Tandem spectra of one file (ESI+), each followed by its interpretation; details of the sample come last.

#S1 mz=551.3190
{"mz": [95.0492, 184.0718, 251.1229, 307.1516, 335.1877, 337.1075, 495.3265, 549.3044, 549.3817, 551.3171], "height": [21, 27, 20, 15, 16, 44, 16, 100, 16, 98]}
No formula scored well. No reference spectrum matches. tR 260 s.

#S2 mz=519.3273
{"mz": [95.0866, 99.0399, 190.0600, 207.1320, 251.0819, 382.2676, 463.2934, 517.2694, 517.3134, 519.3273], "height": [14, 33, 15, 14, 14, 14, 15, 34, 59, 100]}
Best ion formula, uncertain: C28H48NaO7+. A better scan would help confirm this. tR 283 s.

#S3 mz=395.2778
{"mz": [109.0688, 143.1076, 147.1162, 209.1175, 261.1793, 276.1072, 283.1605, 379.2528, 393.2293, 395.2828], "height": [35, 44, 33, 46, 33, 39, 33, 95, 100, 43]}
Best ion formula, uncertain: C23H39O5+. Much of the strong signal is not assigned to this ion. tR 283 s.

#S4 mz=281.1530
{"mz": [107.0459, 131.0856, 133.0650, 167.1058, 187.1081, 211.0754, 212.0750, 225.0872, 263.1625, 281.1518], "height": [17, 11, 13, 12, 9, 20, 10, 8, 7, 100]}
C19H21O2+; most likely C19H20O2 as [M+H]+. No structure assigned. tR 274 s.

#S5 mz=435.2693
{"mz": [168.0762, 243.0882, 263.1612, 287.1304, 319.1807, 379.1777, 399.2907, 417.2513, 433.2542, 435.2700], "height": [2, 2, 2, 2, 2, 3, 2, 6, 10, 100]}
Best ion formula, uncertain: C25H39O6+. A better scan would help confirm this. tR 274 s.

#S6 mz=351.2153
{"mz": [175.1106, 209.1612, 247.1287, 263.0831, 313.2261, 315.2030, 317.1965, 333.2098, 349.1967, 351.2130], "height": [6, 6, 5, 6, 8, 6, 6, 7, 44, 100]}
Best ion formula, uncertain: C18H32NaO5+. This ion alone may not settle the call. tR 267 s.

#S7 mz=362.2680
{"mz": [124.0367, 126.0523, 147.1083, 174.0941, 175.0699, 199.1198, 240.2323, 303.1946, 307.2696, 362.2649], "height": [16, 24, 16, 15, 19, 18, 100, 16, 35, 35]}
Best ion formula, uncertain: C22H36NO3+. tR 279 s.

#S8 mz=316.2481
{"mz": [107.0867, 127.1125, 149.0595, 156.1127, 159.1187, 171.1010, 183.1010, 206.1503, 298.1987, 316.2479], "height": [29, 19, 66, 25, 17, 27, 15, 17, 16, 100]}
Best ion formula, uncertain: C17H34NO4+. tR 268 s.

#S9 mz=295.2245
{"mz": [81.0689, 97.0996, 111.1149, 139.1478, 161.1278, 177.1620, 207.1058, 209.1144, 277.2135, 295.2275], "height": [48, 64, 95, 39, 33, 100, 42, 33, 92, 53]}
Ion formula C18H31O3+; adduct and structure open. A better scan would help confirm this. Much of the strong signal is not assigned to this ion. tR 284 s.

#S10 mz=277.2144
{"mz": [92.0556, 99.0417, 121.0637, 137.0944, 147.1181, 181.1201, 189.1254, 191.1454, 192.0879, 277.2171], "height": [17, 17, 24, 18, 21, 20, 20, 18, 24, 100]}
Best ion formula, uncertain: C18H29O2+. A better scan would help confirm this. tR 275 s.

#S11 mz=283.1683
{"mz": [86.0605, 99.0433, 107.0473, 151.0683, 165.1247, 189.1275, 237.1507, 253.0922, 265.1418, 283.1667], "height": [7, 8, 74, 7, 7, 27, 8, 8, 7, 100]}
C19H23O2+; most likely C19H22O2 as [M+H]+. No structure assigned. tR 261 s.

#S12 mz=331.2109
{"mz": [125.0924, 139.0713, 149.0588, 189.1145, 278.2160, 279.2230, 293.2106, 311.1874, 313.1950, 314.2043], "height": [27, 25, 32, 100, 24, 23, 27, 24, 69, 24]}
Best ion formula, uncertain: C17H31O6+. This spectrum alone may not be enough to confirm it. Much of the strong signal is not assigned to this ion. tR 284 s.

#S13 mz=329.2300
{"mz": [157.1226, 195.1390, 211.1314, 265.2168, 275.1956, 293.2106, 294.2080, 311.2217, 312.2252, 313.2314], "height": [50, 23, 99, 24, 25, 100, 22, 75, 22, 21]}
Best ion formula, uncertain: C18H33O5+. tR 264 s.

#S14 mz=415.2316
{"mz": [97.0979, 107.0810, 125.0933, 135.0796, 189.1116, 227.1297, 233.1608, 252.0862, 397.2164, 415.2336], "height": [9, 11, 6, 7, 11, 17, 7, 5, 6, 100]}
Ion formula C21H35O8+; adduct and structure open. This ion alone may not settle the call. tR 256 s.

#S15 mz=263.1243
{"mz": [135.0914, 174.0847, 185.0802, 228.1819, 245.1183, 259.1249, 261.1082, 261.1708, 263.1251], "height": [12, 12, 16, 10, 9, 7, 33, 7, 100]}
Best ion formula, uncertain: C13H20NaO4+. A better scan would help confirm this. tR 273 s.

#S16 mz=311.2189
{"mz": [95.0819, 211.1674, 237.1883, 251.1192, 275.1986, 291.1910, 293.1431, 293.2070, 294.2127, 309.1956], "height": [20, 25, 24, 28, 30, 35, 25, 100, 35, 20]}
Ion formula C18H31O4+; adduct and structure open. A better scan would help confirm this. Much of the strong signal is not assigned to this ion. tR 270 s.

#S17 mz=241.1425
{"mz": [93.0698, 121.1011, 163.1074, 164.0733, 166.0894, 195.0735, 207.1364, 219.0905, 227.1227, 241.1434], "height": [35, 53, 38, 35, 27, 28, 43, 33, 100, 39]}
Best ion formula, uncertain: C13H21O4+. A better scan would help confirm this. Much of the strong signal is not assigned to this ion. tR 275 s.

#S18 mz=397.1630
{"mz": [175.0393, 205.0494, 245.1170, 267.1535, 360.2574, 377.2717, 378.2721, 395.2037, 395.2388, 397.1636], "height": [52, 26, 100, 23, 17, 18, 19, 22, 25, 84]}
Best ion formula, uncertain: C21H26NaO6+. A better scan would help confirm this. tR 255 s.

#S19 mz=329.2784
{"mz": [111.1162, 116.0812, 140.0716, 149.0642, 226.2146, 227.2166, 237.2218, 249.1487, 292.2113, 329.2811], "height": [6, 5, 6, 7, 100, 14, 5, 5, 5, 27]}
Small ions: 111.1162 C8H15+. Candidate ion formulas, none certain: C18H37N2O3+ 0.27. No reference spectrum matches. tR 260 s.

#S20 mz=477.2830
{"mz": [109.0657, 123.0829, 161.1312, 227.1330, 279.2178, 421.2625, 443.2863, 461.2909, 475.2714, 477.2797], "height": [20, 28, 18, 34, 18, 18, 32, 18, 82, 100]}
Small ions: 109.0657 C7H9O+. No formula scored well. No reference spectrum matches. tR 255 s.

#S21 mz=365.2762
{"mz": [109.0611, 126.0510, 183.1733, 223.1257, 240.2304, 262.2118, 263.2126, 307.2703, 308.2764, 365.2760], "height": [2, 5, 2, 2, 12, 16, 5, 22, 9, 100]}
[M+Na]+ of C19H38N2O3; probably Lauramidopropyl betaine, CCCCCCCCCCCC(=O)NCCC[N+](C)(C)CC(=O)[O-] or a near isomer. Class: Carboxylic acids and derivatives. Confidence 0.87. tR 279 s.
Peak assignments: 365.2760: C19H38N2NaO3+ precursor; 307.2703: C17H36N2NaO+ (loss of C2H2O2); 262.2118: C15H29NNaO+ (loss of C4H9NO2); 240.2304: C15H30NO+ (loss of C4H8NNaO2); 183.1733: C12H23O+ (loss of C7H15N2NaO2); 126.0510: C4H9NNaO2+
Chance of each structure for C19H38N2O3 [M+Na]+: Lauramidopropyl betaine, CCCCCCCCCCCC(=O)NCCC[N+](C)(C)CC(=O)[O-] (0.87); other (0.13)

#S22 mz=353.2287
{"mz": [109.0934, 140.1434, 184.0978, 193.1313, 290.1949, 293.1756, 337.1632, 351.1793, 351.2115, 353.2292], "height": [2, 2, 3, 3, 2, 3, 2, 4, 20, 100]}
Best ion formula, uncertain: C20H33O5+. A better scan would help confirm this. tR 252 s.

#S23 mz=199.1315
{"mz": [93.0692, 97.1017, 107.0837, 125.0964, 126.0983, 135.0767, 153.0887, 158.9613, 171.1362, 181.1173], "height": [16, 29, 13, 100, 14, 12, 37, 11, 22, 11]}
Ion formula C11H19O3+; adduct and structure open. A better scan would help confirm this. Confidence 0.96. tR 258 s.
Peak assignments: 125.0964: C8H13O+ (loss of C3H6O2); 97.1017: C7H13+ (loss of C4H6O3); 93.0692: C7H9+ (loss of C4H10O3)

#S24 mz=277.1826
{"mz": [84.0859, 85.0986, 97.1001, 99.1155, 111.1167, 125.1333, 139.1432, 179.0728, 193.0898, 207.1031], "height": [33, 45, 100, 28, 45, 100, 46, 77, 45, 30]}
Best ion formula, uncertain: C14H29O3S+. tR 284 s.

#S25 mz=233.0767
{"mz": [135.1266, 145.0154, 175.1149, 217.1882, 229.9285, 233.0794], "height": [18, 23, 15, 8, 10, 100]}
Best ion formula, uncertain: C11H14NaO4+. A better scan would help confirm this. tR 265 s.

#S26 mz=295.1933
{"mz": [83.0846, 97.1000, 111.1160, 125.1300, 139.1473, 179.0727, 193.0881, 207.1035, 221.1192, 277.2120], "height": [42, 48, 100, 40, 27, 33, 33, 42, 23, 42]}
Best ion formula, uncertain: C14H31O4S+. Confidence 0.87. tR 285 s.
Peak assignments: 221.1192: C10H21O3S+ (loss of C4H10O); 207.1035: C9H19O3S+ (loss of C5H12O); 193.0881: C8H17O3S+ (loss of C6H14O); 179.0727: C7H15O3S+ (loss of C7H16O); 139.1473: C10H19+ (loss of C4H12O4S); 111.1160: C8H15+ (loss of C6H16O4S); 97.1000: C7H13+ (loss of C7H18O4S); 83.0846: C6H11+
Chance of each structure for C14H30O4S [M+H]+: sodium-tetradecyl-sulfate, CCCCC(CC)CCC(CC(C)C)OS(=O)(=O)O (0.24); 2-hydroxytetradecane-1-sulfonic acid, CCCCCCCCCCCCC(O)CS(=O)(=O)O (0.04); 6-hydroxytetradecane-1-sulfonic acid, CCCCCCCCC(O)CCCCCS(=O)(=O)O (0.03); other (0.69)

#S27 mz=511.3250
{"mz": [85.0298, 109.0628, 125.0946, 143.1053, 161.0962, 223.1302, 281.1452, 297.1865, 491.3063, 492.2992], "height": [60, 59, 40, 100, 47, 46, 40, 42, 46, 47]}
No formula scored well. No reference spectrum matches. tR 284 s.

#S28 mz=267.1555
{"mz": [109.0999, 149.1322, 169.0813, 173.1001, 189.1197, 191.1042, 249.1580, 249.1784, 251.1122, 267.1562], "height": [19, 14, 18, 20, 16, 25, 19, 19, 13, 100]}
Best ion formula, uncertain: C13H24NaO4+. A better scan would help confirm this. tR 272 s.

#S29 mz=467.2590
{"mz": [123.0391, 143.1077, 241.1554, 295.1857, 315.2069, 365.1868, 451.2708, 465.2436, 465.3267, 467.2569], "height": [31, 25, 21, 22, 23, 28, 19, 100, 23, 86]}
Small ions: 143.1077 C8H15O2+. No formula scored well. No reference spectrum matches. tR 267 s.

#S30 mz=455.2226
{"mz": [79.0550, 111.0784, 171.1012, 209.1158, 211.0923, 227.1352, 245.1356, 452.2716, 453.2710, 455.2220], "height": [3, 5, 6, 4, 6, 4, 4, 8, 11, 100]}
Ion formula C21H36NaO9+; adduct and structure open. This ion alone may not settle the call. tR 256 s.

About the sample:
Species: Homo sapiens
Instrument: maXis
Preparation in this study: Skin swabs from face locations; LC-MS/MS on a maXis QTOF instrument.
Treatment: Colgate facial cleanser
Material: facial skin swab
Time: day 1, 0 hours after first use
Study: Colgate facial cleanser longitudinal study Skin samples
